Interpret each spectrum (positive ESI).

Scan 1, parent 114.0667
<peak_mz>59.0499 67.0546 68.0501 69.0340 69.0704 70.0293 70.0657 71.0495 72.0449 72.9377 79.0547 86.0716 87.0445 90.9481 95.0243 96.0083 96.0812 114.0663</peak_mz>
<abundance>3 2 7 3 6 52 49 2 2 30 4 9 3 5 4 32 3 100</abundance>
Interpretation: [M+H]+ of C4H7N3O; probably Creatinine, CN1CC(=O)NC1=N or a near isomer. Elutes at 109 s.

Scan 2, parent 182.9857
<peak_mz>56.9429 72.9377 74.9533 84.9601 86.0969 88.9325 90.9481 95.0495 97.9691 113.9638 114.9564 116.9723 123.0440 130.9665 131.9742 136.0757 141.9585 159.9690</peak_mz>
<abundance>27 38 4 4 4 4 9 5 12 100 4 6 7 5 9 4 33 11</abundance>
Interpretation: Reads as inorganic or metal-containing ion. Elutes at 110 s.

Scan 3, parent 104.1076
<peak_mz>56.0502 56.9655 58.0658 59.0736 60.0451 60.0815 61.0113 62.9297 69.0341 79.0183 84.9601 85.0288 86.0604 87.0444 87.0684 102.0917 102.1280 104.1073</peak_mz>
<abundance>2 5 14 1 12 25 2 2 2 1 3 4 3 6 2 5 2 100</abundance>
<assignment>"C3H6N+ (loss of C2H8O)" "" "C3H8N+ (loss of C2H6O)" "" "C2H6NO+ (loss of C3H8)" "C3H10N+ (loss of C2H4O)" "" "" "" "" "" "" "" "" "" "" "" "C5H14NO+ precursor"</assignment>
Interpretation: Tentative composition C5H14NO+. Elutes at 110 s.

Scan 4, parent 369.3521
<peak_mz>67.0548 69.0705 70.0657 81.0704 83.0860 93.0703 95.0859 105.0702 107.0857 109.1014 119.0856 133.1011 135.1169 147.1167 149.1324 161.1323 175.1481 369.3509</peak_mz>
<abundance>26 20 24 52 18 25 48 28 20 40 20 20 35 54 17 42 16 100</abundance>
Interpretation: Small ions: 161.1323 C12H17+, 149.1324 C11H17+, 147.1167 C11H15+, 135.1169 C10H15+, 133.1011 C10H13+, 119.0856 C9H11+, 109.1014 C8H13+, 107.0857 C8H11+, 105.0702 C8H9+, 95.0859 C7H11+, 93.0703 C7H9+, 83.0860 C6H11+, 81.0704 C6H9+, 70.0657 C4H8N+, 69.0705 C5H9+, 67.0548 C5H7+. Commonly read as 70.0657 (proline immonium), though other structures fit. Elutes at 110 s.

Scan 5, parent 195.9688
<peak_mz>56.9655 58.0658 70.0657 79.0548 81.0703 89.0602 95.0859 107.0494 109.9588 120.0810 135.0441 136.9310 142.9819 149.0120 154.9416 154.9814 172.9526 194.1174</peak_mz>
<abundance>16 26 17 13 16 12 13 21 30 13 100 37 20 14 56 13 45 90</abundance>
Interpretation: Unassigned. Elutes at 110 s.

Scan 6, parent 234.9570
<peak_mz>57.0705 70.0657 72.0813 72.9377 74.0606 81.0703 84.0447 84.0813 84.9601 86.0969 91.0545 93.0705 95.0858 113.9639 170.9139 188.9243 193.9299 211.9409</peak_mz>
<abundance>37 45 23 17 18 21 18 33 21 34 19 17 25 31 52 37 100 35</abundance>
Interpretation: Reads as inorganic or metal-containing ion. This scan alone may not settle the call. Elutes at 110 s.

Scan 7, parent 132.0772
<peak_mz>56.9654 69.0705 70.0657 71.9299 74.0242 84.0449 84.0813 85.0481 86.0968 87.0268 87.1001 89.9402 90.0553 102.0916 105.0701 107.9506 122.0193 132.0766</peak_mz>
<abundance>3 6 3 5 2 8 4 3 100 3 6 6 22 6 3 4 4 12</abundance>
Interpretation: The ion is C4H10N3O2+. Much of the strong signal is not assigned to this ion. Elutes at 110 s.

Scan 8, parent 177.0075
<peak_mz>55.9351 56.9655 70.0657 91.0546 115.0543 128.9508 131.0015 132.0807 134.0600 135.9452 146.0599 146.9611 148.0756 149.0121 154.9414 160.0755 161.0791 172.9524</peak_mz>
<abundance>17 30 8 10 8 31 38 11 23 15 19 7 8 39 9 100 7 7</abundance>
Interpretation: Likely iron adduct ion: FeC2H9N4O2+. This scan alone may not settle the call. Elutes at 110 s.

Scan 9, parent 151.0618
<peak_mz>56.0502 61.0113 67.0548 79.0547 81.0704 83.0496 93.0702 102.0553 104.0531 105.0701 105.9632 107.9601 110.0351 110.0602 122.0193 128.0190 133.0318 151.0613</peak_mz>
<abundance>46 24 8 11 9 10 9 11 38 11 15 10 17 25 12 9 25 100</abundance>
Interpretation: The ion is C5H12NO2S+. The selected precursor is its M+1 isotope peak. Elutes at 111 s.

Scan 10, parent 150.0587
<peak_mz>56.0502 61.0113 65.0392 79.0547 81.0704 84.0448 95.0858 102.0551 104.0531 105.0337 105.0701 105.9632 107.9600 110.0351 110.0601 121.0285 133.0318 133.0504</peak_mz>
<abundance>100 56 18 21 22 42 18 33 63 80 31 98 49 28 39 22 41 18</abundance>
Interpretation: Tentatively Methionine, CSCCC(N)C(=O)O (C5H11NO2S, [M+H]+). Much of the strong signal is not assigned to this ion. Elutes at 112 s.

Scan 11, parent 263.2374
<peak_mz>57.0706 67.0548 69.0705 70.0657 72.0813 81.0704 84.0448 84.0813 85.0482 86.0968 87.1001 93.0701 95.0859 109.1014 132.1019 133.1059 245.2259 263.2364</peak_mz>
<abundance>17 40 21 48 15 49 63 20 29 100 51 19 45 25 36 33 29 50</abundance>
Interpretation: Small ions: 109.1014 C8H13+, 95.0859 C7H11+, 93.0701 C7H9+, 81.0704 C6H9+, 69.0705 C5H9+, 67.0548 C5H7+, 57.0706 C4H9+. Elutes at 112 s.

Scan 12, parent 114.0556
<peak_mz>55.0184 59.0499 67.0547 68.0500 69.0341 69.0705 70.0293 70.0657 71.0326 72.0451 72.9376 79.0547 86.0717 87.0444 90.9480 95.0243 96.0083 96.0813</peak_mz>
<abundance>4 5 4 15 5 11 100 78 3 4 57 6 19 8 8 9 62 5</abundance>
<assignment>"" "C3H7O+ (loss of C2HNO)" "" "C4H6N+ (loss of CH2O2)" "C4H5O+ (loss of CH3NO)" "" "C3H4NO+ (loss of C2H4O)" "C4H8N+ (loss of CO2)" "" "C3H6NO+ (loss of C2H2O)" "" "" "" "C4H7O2+ (loss of HCN)" "" "" "" ""</assignment>
Interpretation: C5H8NO2+; most likely C5H7NO2 as [M+H]+. No structure assigned. Elutes at 112 s.

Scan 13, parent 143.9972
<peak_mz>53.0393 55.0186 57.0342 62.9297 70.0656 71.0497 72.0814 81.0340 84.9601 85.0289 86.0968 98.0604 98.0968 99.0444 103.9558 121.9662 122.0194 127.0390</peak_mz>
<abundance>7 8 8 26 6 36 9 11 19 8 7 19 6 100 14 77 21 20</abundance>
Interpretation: Reads as inorganic or metal-containing ion. This scan alone may not settle the call. Elutes at 113 s.

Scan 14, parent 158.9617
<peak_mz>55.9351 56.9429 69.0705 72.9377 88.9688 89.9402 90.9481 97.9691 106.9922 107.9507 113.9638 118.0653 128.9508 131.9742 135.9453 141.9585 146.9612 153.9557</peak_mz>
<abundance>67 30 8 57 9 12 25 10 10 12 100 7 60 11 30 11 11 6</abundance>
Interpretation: Reads as inorganic or metal-containing ion. Elutes at 113 s.

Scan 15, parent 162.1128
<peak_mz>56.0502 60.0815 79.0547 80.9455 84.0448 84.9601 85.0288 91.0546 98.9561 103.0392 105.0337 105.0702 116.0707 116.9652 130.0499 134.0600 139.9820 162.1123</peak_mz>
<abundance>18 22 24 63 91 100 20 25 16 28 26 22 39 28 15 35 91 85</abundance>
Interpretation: The ion is C7H16NO3+. Much of the strong signal is not assigned to this ion. Elutes at 113 s.

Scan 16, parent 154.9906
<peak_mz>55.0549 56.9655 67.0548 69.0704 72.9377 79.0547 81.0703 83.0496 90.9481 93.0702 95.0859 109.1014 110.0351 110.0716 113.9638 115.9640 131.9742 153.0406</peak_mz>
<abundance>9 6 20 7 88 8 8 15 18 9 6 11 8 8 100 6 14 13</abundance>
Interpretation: Likely iron adduct ion: FeC4H7N2O+. Elutes at 115 s.

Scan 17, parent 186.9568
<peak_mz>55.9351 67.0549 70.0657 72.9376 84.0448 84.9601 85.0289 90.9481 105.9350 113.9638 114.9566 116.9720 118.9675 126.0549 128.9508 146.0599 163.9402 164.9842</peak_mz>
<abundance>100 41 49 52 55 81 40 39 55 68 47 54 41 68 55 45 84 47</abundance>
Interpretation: Reads as inorganic or metal-containing ion. Elutes at 115 s.

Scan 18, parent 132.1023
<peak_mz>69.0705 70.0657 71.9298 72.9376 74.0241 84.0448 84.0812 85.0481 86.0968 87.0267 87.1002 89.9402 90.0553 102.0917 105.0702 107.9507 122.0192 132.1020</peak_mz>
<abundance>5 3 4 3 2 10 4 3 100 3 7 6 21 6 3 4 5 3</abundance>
<assignment>"C5H9+ (loss of CH5NO2)" "" "" "" "" "C4H6NO+ (loss of C2H8O)" "C5H10N+ (loss of CH4O2)" "" "C5H12N+ (loss of CH2O2)" "" "" "" "C3H8NO2+ (loss of C3H6)" "C5H12NO+ (loss of CH2O)" "" "" "" "C6H14NO2+ precursor"</assignment>
Interpretation: Tentatively Leucine, CC(C)CC(N)C(=O)O or a related isomer (C6H13NO2, [M+H]+). Likely class: Carboxylic acids and derivatives. Elutes at 115 s.
Candidates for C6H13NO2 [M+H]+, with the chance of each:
  Leucine, CC(C)CC(N)C(=O)O: 0.64
  Isoleucine, CCC(C)C(N)C(=O)O: 0.05
  not listed: 0.31

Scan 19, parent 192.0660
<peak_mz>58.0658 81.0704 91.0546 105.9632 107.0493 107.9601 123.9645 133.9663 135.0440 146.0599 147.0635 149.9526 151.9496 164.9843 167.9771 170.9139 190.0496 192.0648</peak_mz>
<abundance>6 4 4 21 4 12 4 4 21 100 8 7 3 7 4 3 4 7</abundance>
<assignment>"" "" "C7H7+" "" "" "" "" "" "C8H7O2+ (loss of C2H3NO)" "C9H8NO+ (loss of CH2O2)" "" "" "" "" "" "" "" "C10H10NO3+ precursor"</assignment>
Interpretation: Tentatively 5-hydroxyindole-3-acetic acid, O=C(O)Cc1c[nH]c2ccc(O)cc12 (C10H9NO3, [M+H]+). Elutes at 115 s.
Candidates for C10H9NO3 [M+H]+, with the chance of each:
  5-hydroxyindole-3-acetic acid, O=C(O)Cc1c[nH]c2ccc(O)cc12: 0.51
  not listed: 0.49

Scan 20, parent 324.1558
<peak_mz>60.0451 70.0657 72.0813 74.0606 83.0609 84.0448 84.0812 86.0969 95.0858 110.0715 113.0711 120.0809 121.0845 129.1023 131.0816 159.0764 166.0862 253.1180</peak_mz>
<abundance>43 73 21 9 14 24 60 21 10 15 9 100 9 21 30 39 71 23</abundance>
<assignment>"C2H6NO+" "C4H8N+" "C4H10N+" "C3H8NO+" "C4H7N2+" "C4H6NO+" "C5H10N+" "C5H12N+" "C7H11+" "C5H8N3+" "C5H9N2O+" "C8H10N+" "" "C6H13N2O+" "C5H11N2O2+" "C6H11N2O3+" "C9H12NO2+" "C12H17N2O4+ (loss of C3H5NO)"</assignment>
Interpretation: C15H22N3O5+; most likely C15H21N3O5 as [M+H]+. No structure assigned. Likely class: Polypeptides. Elutes at 116 s.
Candidates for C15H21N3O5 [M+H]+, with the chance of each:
  Ala-Ser-Phe, CC(N)C(=O)NC(CO)C(=O)NC(Cc1ccccc1)C(=O)O: 0.29
  Ser-Ala-Phe, CC(NC(=O)C(N)CO)C(=O)NC(Cc1ccccc1)C(=O)O: 0.08
  not listed: 0.63

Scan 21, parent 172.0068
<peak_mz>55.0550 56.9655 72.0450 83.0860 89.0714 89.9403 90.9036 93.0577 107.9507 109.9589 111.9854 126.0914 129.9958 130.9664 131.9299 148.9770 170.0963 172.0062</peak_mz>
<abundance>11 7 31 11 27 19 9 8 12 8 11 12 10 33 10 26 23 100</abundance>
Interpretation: Neutral losses: C2H2O to 129.9958, C2H4O2 to 111.9854. Elutes at 116 s.

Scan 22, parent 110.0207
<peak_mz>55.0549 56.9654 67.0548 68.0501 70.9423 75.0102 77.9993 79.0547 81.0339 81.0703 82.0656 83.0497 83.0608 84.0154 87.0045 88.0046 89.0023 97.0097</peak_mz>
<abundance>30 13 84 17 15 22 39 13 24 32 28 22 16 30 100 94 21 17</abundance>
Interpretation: Likely magnesium adduct ion: MgC2H4N3O+. This scan alone may not settle the call. Elutes at 116 s.

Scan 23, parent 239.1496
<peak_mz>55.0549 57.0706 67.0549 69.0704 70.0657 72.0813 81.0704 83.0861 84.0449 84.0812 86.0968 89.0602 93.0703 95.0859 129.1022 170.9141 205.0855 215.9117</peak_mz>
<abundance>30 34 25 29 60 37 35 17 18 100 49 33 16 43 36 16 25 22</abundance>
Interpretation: Small ions: 89.0602 C4H9O2+, 86.0968 C5H12N+, 84.0812 C5H10N+, 84.0449 C4H6NO+, 72.0813 C4H10N+, 70.0657 C4H8N+, 57.0706 C4H9+. Commonly read as 89.0602 (polyethylene glycol unit), 86.0968 (leucine or isoleucine immonium), 84.0812 (lysine or pipecolate immonium), though other structures fit. Elutes at 117 s.

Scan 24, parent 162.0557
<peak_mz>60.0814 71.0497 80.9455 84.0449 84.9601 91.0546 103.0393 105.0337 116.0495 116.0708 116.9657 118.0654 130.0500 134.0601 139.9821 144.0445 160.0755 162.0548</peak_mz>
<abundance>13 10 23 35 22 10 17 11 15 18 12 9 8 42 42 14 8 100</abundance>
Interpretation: Tentative composition C9H8NO2+. This spectrum alone may not be enough to confirm it. Elutes at 120 s.

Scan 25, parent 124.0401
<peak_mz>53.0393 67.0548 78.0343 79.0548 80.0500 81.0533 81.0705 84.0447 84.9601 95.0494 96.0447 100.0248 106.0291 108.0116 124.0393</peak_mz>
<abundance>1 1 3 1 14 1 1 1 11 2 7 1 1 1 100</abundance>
<assignment>"C4H5+ (loss of C2HNO2)" "" "C5H4N+ (loss of CH2O2)" "" "C5H6N+ (loss of CO2)" "" "" "" "" "" "C5H6NO+ (loss of CO)" "" "C6H4NO+ (loss of H2O)" "" "C6H6NO2+ precursor"</assignment>
Interpretation: [M+H]+ of C6H5NO2; probably nicotinic acid, O=C(O)c1cccnc1 or a near isomer. Likely class: Pyridines and derivatives. Elutes at 123 s.
Candidates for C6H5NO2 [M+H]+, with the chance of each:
  nicotinic acid, O=C(O)c1cccnc1: 0.46
  not listed: 0.54

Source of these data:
Organism: Mus musculus
Mass spectrometer: Q Exactive Plus
Health: uninfected
Time: 10 days of treatment
Material: large intestine tissue
Intestine segment position: A
Treatment: none (uninfected)
Dataset: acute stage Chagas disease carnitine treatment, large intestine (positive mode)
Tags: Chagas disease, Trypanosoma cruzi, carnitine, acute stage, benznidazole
